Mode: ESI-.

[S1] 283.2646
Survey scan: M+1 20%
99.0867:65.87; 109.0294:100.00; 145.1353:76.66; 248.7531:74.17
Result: Ion formula probably C18H35O2-. Much of the strong signal is not assigned to this ion. tR 6.5 min. Energy setting: 40.

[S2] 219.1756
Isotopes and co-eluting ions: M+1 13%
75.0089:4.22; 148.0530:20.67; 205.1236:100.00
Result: Ion formula probably C15H23O-. Much of the strong signal is not assigned to this ion. tR 6.4 min. Energy setting: 40.

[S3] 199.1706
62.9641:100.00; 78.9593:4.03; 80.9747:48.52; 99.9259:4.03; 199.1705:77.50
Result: Likely formula C12H24O2 ([M-H]-, ion C12H23O2-). The spectrum may be mixed. tR 6.6 min. Energy setting: 40.

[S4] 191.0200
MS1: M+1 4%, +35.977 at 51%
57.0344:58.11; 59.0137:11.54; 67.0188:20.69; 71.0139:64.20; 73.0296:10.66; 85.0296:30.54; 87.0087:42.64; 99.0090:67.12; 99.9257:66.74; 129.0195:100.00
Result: [M-H]- of C6H8O7; best candidate, uncertain: Citric acid, O=C(O)CC(O)(CC(=O)O)C(=O)O. tR 6.6 min. Energy setting: 40.
Candidates for C6H8O7 [M-H]-, with the chance of each: Citric acid, O=C(O)CC(O)(CC(=O)O)C(=O)O (0.64); Glucaro-1,4-lactone, O=C1OC(C(O)C(=O)O)C(O)C1O (0.05); other (0.31)
Annotated peaks: 129.0195 C5H5O4- (CH2O3 lost); 99.0090 C4H3O3- (C2H4O4 lost); 87.0087 C3H3O3- (C3H4O4 lost); 85.0296 C4H5O2- (C2H2O5 lost); 73.0296 C3H5O2- (C3H2O5 lost); 71.0139 C3H3O2- (C3H4O5 lost); 67.0188 C4H3O- (C2H4O6 lost); 59.0137 C2H3O2- (C4H4O5 lost); 57.0344 C3H5O- (C3H2O6 lost)

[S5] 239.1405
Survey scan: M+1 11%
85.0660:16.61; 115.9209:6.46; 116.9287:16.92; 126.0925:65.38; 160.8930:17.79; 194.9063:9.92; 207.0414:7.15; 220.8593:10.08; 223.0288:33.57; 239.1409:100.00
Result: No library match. No confident formula. tR 6.5 min. Energy setting: 40.

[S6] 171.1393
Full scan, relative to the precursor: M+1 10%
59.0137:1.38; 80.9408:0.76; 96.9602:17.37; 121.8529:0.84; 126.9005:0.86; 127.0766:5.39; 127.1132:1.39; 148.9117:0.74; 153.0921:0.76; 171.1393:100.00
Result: Likely formula C10H20O2 ([M-H]-, ion C10H19O2-). tR 6.5 min. Energy setting: 40.

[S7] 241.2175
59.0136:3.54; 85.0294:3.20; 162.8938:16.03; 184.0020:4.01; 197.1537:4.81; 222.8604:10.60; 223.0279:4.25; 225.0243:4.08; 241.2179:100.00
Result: Likely formula C15H30O2 ([M-H]-, ion C15H29O2-). The spectrum may be mixed. tR 6.5 min. Energy setting: 40.

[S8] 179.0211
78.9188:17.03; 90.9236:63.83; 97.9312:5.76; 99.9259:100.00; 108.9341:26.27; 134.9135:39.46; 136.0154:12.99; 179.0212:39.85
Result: Likely inorganic or metal-containing ion. The spectrum may be mixed. tR 6.5 min. Energy setting: 40.

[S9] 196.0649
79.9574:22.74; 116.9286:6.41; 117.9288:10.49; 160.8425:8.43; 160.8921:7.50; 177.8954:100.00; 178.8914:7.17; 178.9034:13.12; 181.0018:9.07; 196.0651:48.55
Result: The ion is C6H14NO4S-. The spectrum may be mixed. tR 6.6 min. Energy setting: 40.

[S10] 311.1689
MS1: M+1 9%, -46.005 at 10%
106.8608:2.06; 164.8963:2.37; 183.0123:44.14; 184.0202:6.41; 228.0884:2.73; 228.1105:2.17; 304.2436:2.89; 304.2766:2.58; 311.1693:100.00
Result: Ion formula probably C17H27O3S-. tR 6.4 min. Energy setting: 40.
Annotated peaks: 311.1693 C17H27O3S- (precursor); 184.0202 C8H8O3S-•; 183.0123 C8H7O3S- (C9H20 lost)

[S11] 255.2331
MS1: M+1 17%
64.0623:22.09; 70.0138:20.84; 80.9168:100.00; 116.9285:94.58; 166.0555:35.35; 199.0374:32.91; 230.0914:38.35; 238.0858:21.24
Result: Ion formula probably C16H31O2-. Much of the strong signal is not assigned to this ion. tR 6.6 min. Energy setting: 40.

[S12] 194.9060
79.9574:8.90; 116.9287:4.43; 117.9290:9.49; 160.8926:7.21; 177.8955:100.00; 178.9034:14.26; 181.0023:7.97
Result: Likely inorganic or metal-containing ion. A better scan would help confirm this. tR 6.5 min. Energy setting: 40.

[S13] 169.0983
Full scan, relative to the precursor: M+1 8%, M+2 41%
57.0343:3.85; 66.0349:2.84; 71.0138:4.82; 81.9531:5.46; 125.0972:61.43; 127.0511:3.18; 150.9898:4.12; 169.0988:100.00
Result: The ion is C8H13N2O2-. tR 6.5 min. Energy setting: 40.

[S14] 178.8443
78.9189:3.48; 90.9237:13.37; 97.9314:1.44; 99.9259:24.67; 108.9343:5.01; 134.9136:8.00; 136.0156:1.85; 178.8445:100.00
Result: Likely inorganic or metal-containing ion. tR 6.5 min. Energy setting: 40.

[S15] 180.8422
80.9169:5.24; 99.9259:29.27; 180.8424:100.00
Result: Likely inorganic or metal-containing ion. tR 6.5 min. Energy setting: 40.

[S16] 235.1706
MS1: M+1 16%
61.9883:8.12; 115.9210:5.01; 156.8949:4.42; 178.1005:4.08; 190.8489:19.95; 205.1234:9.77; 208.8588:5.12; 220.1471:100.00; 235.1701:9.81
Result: Ion formula probably C15H23O2-. The call may need more than this one scan. tR 6.5 min. Energy setting: 40.
Candidates for C15H24O2 [M-H]-, with the chance of each: 2,6-di-tert-butyl-4-methoxyphenol, COc1cc(C(C)(C)C)c(O)c(C(C)(C)C)c1 (0.28); 2,5-Di-tert-butyl-4-methoxyphenol, COc1cc(C(C)(C)C)c(O)cc1C(C)(C)C (0.21); 3,5-ditert-butyl-4-methoxyphenol, COc1c(C(C)(C)C)cc(O)cc1C(C)(C)C (0.03); 2,3-ditert-butyl-4-methoxyphenol, COc1ccc(O)c(C(C)(C)C)c1C(C)(C)C (0.03); other (0.45)
Annotated peaks: 235.1701 C15H23O2- (precursor); 220.1471 C14H20O2-•; 205.1234 C13H17O2- (C2H6 lost)

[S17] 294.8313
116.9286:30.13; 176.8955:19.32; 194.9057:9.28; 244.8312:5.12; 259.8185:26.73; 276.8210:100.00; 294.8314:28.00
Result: Likely inorganic or metal-containing ion. tR 6.6 min. Energy setting: 40.

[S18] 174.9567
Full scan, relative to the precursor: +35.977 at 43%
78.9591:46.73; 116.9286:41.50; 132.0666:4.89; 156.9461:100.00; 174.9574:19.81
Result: [M-H]- of CH6O6P2, probably Medronic acid, O=P(O)(O)CP(=O)(O)O. Class: Organic phosphonic acids and derivatives. tR 6.6 min. Energy setting: 40.
Candidates for CH6O6P2 [M-H]-, with the chance of each: Medronic acid, O=P(O)(O)CP(=O)(O)O (0.76); [hydroxy(hydroxymethyl)phosphoryl]phosphonic acid, O=P(O)(O)P(=O)(O)CO (0.05); other (0.19)
Annotated peaks: 174.9574 CH5O6P2- (precursor); 156.9461 CH3O5P2- (H2O lost); 78.9591 O3P- metaphosphate

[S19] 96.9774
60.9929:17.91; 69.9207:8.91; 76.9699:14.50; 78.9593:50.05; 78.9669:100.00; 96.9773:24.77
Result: Likely inorganic or metal-containing ion. The spectrum may be mixed. tR 6.6 min. Energy setting: 40.

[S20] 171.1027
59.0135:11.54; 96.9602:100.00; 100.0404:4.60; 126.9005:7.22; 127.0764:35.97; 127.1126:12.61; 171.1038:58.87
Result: Ion formula probably C9H15O3-. The spectrum may be mixed. tR 6.6 min. Energy setting: 40.

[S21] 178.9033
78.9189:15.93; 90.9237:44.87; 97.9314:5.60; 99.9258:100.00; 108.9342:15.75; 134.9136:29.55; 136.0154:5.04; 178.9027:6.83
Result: Likely inorganic or metal-containing ion. The spectrum may be mixed. tR 6.5 min. Energy setting: 40.

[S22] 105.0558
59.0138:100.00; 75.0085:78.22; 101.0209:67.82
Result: Likely formula C4H10O3 ([M-H]-, ion C4H9O3-). The spectrum may be mixed. tR 6.5 min. Energy setting: 40.
Candidates for C4H10O3 [M-H]-, with the chance of each: 1-Deoxy-threitol, CC(O)C(O)CO (0.30); Diethylene glycol, OCCOCCO (0.09); other (0.61)
Annotated peaks: 75.0085 C2H3O3- (C2H6 lost); 59.0138 C2H3O2- (C2H6O lost)

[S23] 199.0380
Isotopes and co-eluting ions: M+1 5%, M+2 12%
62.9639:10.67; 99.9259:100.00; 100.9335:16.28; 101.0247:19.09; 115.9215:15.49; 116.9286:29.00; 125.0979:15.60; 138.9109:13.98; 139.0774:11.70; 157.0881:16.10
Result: Likely inorganic or metal-containing ion. tR 6.5 min. Energy setting: 40.

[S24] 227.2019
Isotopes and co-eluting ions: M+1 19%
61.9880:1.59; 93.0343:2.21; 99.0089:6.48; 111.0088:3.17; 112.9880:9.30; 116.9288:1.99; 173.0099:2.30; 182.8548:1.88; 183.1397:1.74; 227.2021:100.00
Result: The ion is C14H27O2-. tR 6.5 min. Energy setting: 40.

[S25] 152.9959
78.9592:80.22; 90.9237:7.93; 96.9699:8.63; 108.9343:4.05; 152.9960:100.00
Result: Likely inorganic or metal-containing ion. tR 6.5 min. Energy setting: 40.

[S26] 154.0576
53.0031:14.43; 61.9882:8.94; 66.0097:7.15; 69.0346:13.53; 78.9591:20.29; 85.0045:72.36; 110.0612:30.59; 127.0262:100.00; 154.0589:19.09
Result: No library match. No confident formula. The spectrum may be mixed. tR 6.6 min. Energy setting: 40.

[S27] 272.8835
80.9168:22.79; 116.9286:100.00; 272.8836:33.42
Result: Likely inorganic or metal-containing ion. A better scan would help confirm this. tR 6.5 min. Energy setting: 40.

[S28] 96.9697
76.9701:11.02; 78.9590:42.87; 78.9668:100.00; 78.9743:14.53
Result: Likely inorganic or metal-containing ion. tR 6.4 min. Energy setting: 40.

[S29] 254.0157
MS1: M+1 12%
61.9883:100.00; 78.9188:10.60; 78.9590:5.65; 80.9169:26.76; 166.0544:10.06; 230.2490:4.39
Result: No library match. Candidate ion formulas, none certain: C7H12NO5S2- 0.08. tR 6.5 min. Energy setting: 40.

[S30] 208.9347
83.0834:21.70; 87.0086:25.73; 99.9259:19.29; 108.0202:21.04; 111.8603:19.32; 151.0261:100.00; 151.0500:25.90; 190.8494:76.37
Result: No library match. No confident formula. The spectrum may be mixed. tR 6.6 min. Energy setting: 40.

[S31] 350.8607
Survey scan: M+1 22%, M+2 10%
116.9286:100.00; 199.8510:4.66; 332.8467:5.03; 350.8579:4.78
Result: Likely inorganic or metal-containing ion. A better scan would help confirm this. tR 6.4 min. Energy setting: 40.

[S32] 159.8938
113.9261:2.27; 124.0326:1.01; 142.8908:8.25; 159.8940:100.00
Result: Likely inorganic or metal-containing ion. A better scan would help confirm this. tR 6.6 min. Energy setting: 40.

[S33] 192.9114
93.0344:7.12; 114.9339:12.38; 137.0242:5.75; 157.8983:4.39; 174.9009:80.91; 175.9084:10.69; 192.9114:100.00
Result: Likely inorganic or metal-containing ion. tR 6.4 min. Energy setting: 40.

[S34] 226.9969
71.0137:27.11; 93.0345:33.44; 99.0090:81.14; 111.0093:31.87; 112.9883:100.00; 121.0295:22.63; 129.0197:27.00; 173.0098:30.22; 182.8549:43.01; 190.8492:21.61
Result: Ion formula probably C6H8ClO7-. The spectrum may be mixed. tR 6.5 min. Energy setting: 40.
Annotated peaks: 173.0098 C6H5O6- (H3ClO lost); 129.0197 C5H5O4- (CH3ClO3 lost); 112.9883 C4HO4- (C2H7ClO3 lost); 111.0093 C5H3O3- (CH5ClO4 lost); 99.0090 C4H3O3- (C2H5ClO4 lost); 71.0137 C3H3O2- (C3H5ClO5 lost)

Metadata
MS platform: Thermo Q Exactive HF-X Orbitrap
Run type: pooled QC
Method: negative ion data-dependent MS/MS
Run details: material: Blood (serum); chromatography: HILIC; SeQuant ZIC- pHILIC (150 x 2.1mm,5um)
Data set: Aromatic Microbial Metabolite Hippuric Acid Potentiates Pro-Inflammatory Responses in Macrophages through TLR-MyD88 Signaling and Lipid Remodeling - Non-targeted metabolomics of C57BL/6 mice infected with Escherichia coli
